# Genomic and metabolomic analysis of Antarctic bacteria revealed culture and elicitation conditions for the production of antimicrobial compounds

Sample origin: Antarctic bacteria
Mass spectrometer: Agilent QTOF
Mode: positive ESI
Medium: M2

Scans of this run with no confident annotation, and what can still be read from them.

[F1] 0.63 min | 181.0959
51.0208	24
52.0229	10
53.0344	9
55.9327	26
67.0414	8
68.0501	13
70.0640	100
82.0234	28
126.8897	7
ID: Ion formula C9H13N2O2+; adduct and structure open. This scan alone may not settle the call. (p = 0.97)

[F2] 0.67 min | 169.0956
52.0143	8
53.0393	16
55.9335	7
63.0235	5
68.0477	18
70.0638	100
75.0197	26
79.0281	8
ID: Main product ions: 79.0281 C4H3N2+, 70.0638 C4H8N+, 68.0477 C4H6N+, 53.0393 C4H5+. Ion formula probably C8H13N2O2+. (p = 0.73)

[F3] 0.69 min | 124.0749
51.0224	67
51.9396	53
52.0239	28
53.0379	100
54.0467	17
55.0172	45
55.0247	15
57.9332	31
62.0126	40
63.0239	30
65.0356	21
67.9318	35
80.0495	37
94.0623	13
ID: Fragments: 53.0379 C4H5+, 51.0224 C4H3+. Likely formula C7H9NO ([M+H]+, ion C7H10NO+). (p = 0.88).
Possible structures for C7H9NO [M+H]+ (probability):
  4-amino-2-methylphenol, Cc1cc(N)ccc1O 16%
  other 84%

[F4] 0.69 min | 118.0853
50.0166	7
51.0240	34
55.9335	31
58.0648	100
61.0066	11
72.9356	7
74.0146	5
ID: Neutral losses: C2H4O2 to 58.0648. Fragment formulas: 58.0648 C3H8N+, 51.0240 C4H3+. Ion formula probably C5H12NO2+. (p = 0.86)

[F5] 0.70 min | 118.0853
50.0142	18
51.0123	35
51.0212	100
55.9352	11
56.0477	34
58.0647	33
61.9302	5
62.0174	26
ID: Neutral losses: C2H4O2 to 58.0647. Peaks explained: 56.0477 C3H6N+, 51.0212 C4H3+. Ion formula probably C5H12NO2+. (p = 0.64)

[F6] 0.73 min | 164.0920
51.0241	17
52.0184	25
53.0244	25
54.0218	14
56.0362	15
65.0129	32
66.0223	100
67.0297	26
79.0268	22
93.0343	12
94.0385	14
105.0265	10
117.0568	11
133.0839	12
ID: Assigned ions: 67.0297 C3H3N2+, 65.0129 C3HN2+, 52.0184 C3H2N+. Likely 6-dimethylaminopurine, CN(C)c1ncnc2nc[nH]c12 (C7H9N5, [M+H]+). (p = 0.77).
Possible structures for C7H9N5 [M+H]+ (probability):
  6-dimethylaminopurine, CN(C)c1ncnc2nc[nH]c12 77%
  N,N-dimethylpurin-4-amine, CN(C)C12N=CN=CC1=NC=N2 5%
  other 18%

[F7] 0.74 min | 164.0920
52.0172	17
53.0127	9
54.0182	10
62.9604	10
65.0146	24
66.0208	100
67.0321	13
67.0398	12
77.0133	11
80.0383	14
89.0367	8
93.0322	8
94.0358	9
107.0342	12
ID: Fragment formulas: 107.0342 C4H3N4+, 77.0133 C4HN2+, 65.0146 C3HN2+, 53.0127 C2HN2+, 52.0172 C3H2N+. [M+H]+ of C7H9N5; best candidate, uncertain: 6-dimethylaminopurine, CN(C)c1ncnc2nc[nH]c12. (p = 0.53).
Possible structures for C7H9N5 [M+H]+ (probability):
  6-dimethylaminopurine, CN(C)c1ncnc2nc[nH]c12 53%
  N,N-dimethylpurin-4-amine, CN(C)C12N=CN=CC1=NC=N2 3%
  other 44%

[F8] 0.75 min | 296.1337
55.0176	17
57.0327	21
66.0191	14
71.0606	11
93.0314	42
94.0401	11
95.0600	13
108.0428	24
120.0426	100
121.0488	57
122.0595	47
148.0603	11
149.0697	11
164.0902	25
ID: Neutral losses: C5H8O4 to 164.0902. [M+H]+ of C12H17N5O4; best candidate, uncertain: N6,N6-Dimethyladenosine, CN(C)c1ncnc2c1ncn2C1OC(CO)C(O)C1O. This scan alone may not settle the call. (p = 0.70).
Possible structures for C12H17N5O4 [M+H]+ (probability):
  N6,N6-Dimethyladenosine, CN(C)c1ncnc2c1ncn2C1OC(CO)C(O)C1O 70%
  CN(C)c1ncnc2c1cnn2C1OC(CO)C(O)C1O 3%
  other 27%

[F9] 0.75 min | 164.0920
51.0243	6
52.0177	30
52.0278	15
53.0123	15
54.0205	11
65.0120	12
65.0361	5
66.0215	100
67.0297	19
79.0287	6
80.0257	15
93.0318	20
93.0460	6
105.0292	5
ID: Main product ions: 67.0297 C3H3N2+, 52.0177 C3H2N+. Likely 6-dimethylaminopurine, CN(C)c1ncnc2nc[nH]c12 (C7H9N5, [M+H]+). (p = 0.84).
Possible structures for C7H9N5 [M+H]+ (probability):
  6-dimethylaminopurine, CN(C)c1ncnc2nc[nH]c12 84%
  other 16%

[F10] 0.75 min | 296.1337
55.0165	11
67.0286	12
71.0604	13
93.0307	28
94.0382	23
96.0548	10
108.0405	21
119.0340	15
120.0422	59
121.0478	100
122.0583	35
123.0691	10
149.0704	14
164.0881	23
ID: Peaks explained: 149.0704 C8H9N2O+, 96.0548 C4H6N3+, 94.0382 C4H4N3+, 71.0604 C3H7N2+, 67.0286 C3H3N2+. Likely N6,N6-Dimethyladenosine, CN(C)c1ncnc2c1ncn2C1OC(CO)C(O)C1O (C12H17N5O4, [M+H]+). (p = 0.75).
Possible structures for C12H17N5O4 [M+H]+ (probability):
  N6,N6-Dimethyladenosine, CN(C)c1ncnc2c1ncn2C1OC(CO)C(O)C1O 75%
  other 25%

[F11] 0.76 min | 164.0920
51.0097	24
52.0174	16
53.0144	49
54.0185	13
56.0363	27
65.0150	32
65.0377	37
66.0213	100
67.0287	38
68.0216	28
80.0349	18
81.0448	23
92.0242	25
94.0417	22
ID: Likely 6-dimethylaminopurine, CN(C)c1ncnc2nc[nH]c12 (C7H9N5, [M+H]+). (p = 0.83).
Possible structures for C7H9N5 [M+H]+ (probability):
  6-dimethylaminopurine, CN(C)c1ncnc2nc[nH]c12 83%
  other 17%

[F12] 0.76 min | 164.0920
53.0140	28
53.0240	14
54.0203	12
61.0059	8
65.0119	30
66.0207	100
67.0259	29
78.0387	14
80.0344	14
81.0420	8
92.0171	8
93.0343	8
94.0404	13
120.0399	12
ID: Likely 6-dimethylaminopurine, CN(C)c1ncnc2nc[nH]c12 (C7H9N5, [M+H]+). (p = 0.84).
Possible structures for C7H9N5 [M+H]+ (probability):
  6-dimethylaminopurine, CN(C)c1ncnc2nc[nH]c12 84%
  other 16%

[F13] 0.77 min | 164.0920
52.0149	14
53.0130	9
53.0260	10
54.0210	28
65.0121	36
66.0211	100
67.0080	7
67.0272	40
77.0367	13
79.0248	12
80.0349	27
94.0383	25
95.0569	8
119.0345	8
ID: Main product ions: 119.0345 C5H3N4+, 94.0383 C4H4N3+, 65.0121 C3HN2+, 53.0130 C2HN2+. Likely 6-dimethylaminopurine, CN(C)c1ncnc2nc[nH]c12 (C7H9N5, [M+H]+). (p = 0.87).
Possible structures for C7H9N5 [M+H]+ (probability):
  6-dimethylaminopurine, CN(C)c1ncnc2nc[nH]c12 87%
  other 13%

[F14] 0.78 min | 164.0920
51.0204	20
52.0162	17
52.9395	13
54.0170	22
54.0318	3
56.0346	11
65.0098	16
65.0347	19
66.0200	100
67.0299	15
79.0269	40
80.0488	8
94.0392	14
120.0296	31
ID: [M+H]+ of C7H9N5; best candidate, uncertain: 6-dimethylaminopurine, CN(C)c1ncnc2nc[nH]c12. This scan alone may not settle the call. (p = 0.51).
Possible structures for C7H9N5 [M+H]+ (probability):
  6-dimethylaminopurine, CN(C)c1ncnc2nc[nH]c12 51%
  N,N-dimethylpurin-4-amine, CN(C)C12N=CN=CC1=NC=N2 3%
  other 46%

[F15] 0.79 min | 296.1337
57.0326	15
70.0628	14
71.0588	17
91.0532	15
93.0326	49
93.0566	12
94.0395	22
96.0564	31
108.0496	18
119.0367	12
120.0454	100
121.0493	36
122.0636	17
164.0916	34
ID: Neutral losses: C5H8O4 to 164.0916. Likely N6,N6-Dimethyladenosine, CN(C)c1ncnc2c1ncn2C1OC(CO)C(O)C1O (C12H17N5O4, [M+H]+). (p = 0.79).
Possible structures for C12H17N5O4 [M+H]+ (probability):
  N6,N6-Dimethyladenosine, CN(C)c1ncnc2c1ncn2C1OC(CO)C(O)C1O 79%
  other 21%

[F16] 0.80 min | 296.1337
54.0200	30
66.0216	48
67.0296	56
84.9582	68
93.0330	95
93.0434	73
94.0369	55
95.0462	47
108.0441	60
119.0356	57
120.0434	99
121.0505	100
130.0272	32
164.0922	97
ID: Neutral losses: C5H8O4 to 164.0922. Likely N6,N6-Dimethyladenosine, CN(C)c1ncnc2c1ncn2C1OC(CO)C(O)C1O (C12H17N5O4, [M+H]+). (p = 0.79).
Possible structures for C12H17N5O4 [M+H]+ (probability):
  N6,N6-Dimethyladenosine, CN(C)c1ncnc2c1ncn2C1OC(CO)C(O)C1O 79%
  other 21%

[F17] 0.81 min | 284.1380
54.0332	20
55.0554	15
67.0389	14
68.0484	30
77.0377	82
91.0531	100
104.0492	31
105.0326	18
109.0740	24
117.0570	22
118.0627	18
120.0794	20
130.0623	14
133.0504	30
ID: Likely formula C16H17N3O2 ([M+H]+, ion C16H18N3O2+). (p = 0.79)

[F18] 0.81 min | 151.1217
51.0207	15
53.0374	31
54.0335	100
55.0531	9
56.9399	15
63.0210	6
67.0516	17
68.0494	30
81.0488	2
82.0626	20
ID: Likely formula C9H14N2 ([M+H]+, ion C9H15N2+). (p = 0.88).
Possible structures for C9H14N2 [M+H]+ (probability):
  N#CCCN1CC=CCCC1 (in silico) 5%
  N#CCN1CC=CCCCC1 (in silico) 4%
  N#CCCCCN1C=CCC1 (in silico) 4%
  other 87%

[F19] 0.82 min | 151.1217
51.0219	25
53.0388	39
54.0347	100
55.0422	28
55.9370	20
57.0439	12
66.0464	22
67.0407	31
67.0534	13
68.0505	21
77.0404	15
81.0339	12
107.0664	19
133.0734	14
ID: Ion formula probably C9H15N2+. (p = 0.61).
Possible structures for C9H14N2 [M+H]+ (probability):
  3-propyl-4,5,6,6a-tetrahydrocyclopenta[c]pyrazole, CCCC1=C2CCCC2N=N1 6%
  3-(3-aminocyclohexyl)prop-2-enenitrile, N#CC=CC1CCCC(N)C1 4%
  N#CCCCCN1C=CCC1 (in silico) 3%
  other 87%

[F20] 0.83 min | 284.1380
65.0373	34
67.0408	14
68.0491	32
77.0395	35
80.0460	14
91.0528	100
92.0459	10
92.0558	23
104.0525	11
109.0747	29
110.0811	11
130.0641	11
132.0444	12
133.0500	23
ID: Likely formula C16H17N3O2 ([M+H]+, ion C16H18N3O2+). (p = 0.78)

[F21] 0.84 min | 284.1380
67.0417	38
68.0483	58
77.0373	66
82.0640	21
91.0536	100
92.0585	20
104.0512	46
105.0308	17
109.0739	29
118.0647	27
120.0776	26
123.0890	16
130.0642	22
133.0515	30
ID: Peaks explained: 91.0536 C7H7+, 77.0373 C6H5+. Likely formula C16H17N3O2 ([M+H]+, ion C16H18N3O2+). (p = 0.78)

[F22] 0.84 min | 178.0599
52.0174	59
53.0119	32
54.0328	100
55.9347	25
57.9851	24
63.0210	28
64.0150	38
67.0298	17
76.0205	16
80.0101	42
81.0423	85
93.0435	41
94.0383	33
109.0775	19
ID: Fragment formulas: 94.0383 C4H4N3+, 93.0435 C5H5N2+, 54.0328 C3H4N+, 52.0174 C3H2N+. Likely formula C8H7N3O2 ([M+H]+, ion C8H8N3O2+). Some main peaks are unassigned, so the spectrum may be mixed.

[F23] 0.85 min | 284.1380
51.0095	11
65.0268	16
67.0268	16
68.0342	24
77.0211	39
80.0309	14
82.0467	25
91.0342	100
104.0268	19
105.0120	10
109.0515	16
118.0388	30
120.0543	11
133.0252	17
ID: Ion formula C16H18N3O2+; adduct and structure open. This scan alone may not settle the call. Some main peaks are unassigned, so the spectrum may be mixed.

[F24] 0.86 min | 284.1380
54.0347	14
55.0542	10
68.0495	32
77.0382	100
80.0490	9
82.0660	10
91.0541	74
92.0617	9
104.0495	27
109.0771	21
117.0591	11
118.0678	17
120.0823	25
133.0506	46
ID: Peaks explained: 104.0495 C7H6N+, 91.0541 C7H7+, 77.0382 C6H5+, 68.0495 C4H6N+. Likely formula C16H17N3O2 ([M+H]+, ion C16H18N3O2+). (p = 0.79)

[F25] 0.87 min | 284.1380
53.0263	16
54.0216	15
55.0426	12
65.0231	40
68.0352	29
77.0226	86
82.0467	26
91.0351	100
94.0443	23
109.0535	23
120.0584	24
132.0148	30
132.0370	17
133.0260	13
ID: Ion formula C16H18N3O2+; adduct and structure open. This scan alone may not settle the call. Some main peaks are unassigned, so the spectrum may be mixed.

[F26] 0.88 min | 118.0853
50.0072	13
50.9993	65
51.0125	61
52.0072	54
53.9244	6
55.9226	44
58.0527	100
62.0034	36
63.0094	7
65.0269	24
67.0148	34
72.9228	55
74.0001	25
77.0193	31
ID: Ion formula C5H12NO2+; adduct and structure open. This scan alone may not settle the call. Some main peaks are unassigned, so the spectrum may be mixed.

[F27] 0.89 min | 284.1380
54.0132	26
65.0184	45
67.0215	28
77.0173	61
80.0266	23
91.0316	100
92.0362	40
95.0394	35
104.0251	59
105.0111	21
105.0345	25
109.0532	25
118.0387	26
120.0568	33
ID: Ion formula C16H18N3O2+; adduct and structure open. This scan alone may not settle the call. Some main peaks are unassigned, so the spectrum may be mixed.

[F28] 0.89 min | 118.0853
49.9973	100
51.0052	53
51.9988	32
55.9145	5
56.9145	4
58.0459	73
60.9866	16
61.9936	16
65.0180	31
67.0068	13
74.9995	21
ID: Ion formula C5H12NO2+; adduct and structure open. This scan alone may not settle the call. Some main peaks are unassigned, so the spectrum may be mixed.

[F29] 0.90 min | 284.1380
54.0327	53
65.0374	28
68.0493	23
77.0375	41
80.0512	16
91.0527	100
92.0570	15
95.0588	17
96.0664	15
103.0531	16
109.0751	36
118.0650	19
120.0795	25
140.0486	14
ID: Likely formula C16H17N3O2 ([M+H]+, ion C16H18N3O2+). (p = 0.76)
